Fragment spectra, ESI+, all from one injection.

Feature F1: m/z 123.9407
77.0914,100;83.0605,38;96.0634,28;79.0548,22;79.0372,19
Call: Unknown. The spectrum may be mixed. Elutes at 7.5 min. CE 53.

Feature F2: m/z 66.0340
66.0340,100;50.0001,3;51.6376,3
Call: Ion formula C4H4N+; adduct and structure open. Possibly formed in the source. Elutes at 7.5 min. CE 53.

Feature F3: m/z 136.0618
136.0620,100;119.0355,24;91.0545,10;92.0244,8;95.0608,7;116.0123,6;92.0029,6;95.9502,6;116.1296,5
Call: Ion formula C5H6N5+; adduct and structure open. Elutes at 7.5 min. CE 53.

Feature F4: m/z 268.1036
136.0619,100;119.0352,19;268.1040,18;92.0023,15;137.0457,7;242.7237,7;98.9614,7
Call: [M+H]+ of C10H13N5O4, probably Adenosine, Nc1ncnc2c1ncn2C1OC(CO)C(O)C1O. (p = 0.83). Elutes at 7.7 min. CE 53.
Assigned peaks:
  268.1040 C10H14N5O4+ (precursor)
  137.0457 C5H5N4O+ (C5H9NO3 lost)
  136.0619 C5H6N5+ protonated adenine
  119.0352 C5H3N4+ (C5H11NO4 lost)
Structure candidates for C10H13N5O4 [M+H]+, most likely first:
  Adenosine, Nc1ncnc2c1ncn2C1OC(CO)C(O)C1O 0.83
  something else 0.17

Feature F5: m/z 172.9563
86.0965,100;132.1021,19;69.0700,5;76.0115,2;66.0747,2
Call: Unknown. Elutes at 7.8 min. CE 53.

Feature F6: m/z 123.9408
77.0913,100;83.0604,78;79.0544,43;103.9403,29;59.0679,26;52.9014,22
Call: No confident match or formula. The spectrum may be mixed. Elutes at 7.8 min. CE 53.

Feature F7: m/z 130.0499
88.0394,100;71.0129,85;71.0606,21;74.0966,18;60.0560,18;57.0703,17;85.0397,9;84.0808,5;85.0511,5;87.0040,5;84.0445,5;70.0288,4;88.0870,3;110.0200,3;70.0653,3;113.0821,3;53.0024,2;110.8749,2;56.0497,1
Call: Ion C5H8NO3+, likely [M+H]+ of C5H7NO3; structure open. (p = 0.87) The spectrum may be mixed. Elutes at 7.9 min. CE 53.
Assigned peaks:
  88.0394 C3H6NO2+ (C2H2O lost)
  84.0445 C4H6NO+ (CH2O2 lost)
  71.0129 C3H3O2+ (C2H5NO lost)

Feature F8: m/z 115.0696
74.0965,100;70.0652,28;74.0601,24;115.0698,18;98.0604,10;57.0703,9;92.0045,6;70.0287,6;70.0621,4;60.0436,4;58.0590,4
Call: Unassigned. The spectrum may be mixed. Elutes at 8.2 min. CE 53.

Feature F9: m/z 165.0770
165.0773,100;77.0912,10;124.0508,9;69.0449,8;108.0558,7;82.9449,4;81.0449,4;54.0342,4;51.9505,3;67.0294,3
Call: Ion formula C7H9N4O+; adduct and structure open. Class: Imidazopyrimidines. (p = 1.00). Elutes at 8.3 min. CE 53.
Assigned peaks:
  165.0773 C7H9N4O+ (precursor)
  124.0508 C5H6N3O+ (C2H3N lost)
  108.0558 C5H6N3+ (C2H3NO lost)
  81.0449 C4H5N2+ (C3H4N2O lost)
  69.0449 C3H5N2+ (C4H4N2O lost)
  67.0294 C3H3N2+ (C4H6N2O lost)
  54.0342 C3H4N+ (C4H5N3O lost)

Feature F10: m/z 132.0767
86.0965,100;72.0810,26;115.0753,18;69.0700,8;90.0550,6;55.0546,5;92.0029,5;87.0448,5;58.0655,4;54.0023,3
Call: Ion formula C4H10N3O2+; adduct and structure open. Much of the strong signal is not assigned to this ion. The spectrum may be mixed. Elutes at 8.3 min. CE 53.

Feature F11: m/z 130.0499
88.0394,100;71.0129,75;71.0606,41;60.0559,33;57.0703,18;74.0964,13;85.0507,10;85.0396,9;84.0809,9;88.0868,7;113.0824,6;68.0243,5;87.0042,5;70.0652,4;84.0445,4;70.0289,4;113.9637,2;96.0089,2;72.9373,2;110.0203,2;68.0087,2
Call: Best ion formula, uncertain: C5H8NO3+. The call may need more than this one scan. (p = 0.84) The spectrum may be mixed. Elutes at 8.3 min. CE 53.
Assigned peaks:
  88.0394 C3H6NO2+ (C2H2O lost)
  71.0129 C3H3O2+ (C2H5NO lost)

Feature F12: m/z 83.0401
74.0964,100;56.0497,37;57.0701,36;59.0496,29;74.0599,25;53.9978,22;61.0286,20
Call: Unassigned. The spectrum may be mixed. Elutes at 8.4 min. CE 53.

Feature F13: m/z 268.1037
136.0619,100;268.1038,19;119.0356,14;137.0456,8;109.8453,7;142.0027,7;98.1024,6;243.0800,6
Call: [M+H]+ of C10H13N5O4, probably Adenosine, Nc1ncnc2c1ncn2C1OC(CO)C(O)C1O. (p = 0.83). Elutes at 8.5 min. CE 53.
Assigned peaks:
  268.1038 C10H14N5O4+ (precursor)
  137.0456 C5H5N4O+ (C5H9NO3 lost)
  136.0619 C5H6N5+ protonated adenine
  119.0356 C5H3N4+ (C5H11NO4 lost)
Structure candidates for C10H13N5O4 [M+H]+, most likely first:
  Adenosine, Nc1ncnc2c1ncn2C1OC(CO)C(O)C1O 0.83
  something else 0.17

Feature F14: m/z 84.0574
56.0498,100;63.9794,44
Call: Ion C3H6N3+, likely [M+H]+ of C3H5N3; structure open. The spectrum may be mixed. Elutes at 8.5 min. CE 53.

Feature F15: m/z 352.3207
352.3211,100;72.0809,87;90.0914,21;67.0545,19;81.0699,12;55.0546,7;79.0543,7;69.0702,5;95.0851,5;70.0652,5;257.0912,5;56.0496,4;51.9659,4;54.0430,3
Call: Tentatively 2-(dimethylamino)ethyl (9Z,12Z)-octadeca-9,12-dienoate, CCCCCC=CCC=CCCCCCCCC(=O)OCCN(C)C or a related isomer (C22H41NO2, [M+H]+). Class: Fatty Acyls. (p = 0.56). Elutes at 8.5 min. CE 53.
Assigned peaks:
  352.3211 C22H42NO2+ (precursor)
  95.0851 C7H11+
  90.0914 C4H12NO+
  81.0699 C6H9+
  79.0543 C6H7+
  72.0809 C4H10N+
  70.0652 C4H8N+
  69.0702 C5H9+
  67.0545 C5H7+
  56.0496 C3H6N+
  55.0546 C4H7+
Structure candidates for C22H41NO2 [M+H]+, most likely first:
  2-(dimethylamino)ethyl (9Z,12Z)-octadeca-9,12-dienoate, CCCCCC=CCC=CCCCCCCCC(=O)OCCN(C)C 0.56
  N-(1-hydroxybutan-2-yl)octadeca-9,12-dienamide, CCCCCC=CCC=CCCCCCCCC(=O)NC(CC)CO 0.05
  something else 0.39

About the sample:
Instrument: Thermo Q Exactive Orbitrap
Run type: blank
Project: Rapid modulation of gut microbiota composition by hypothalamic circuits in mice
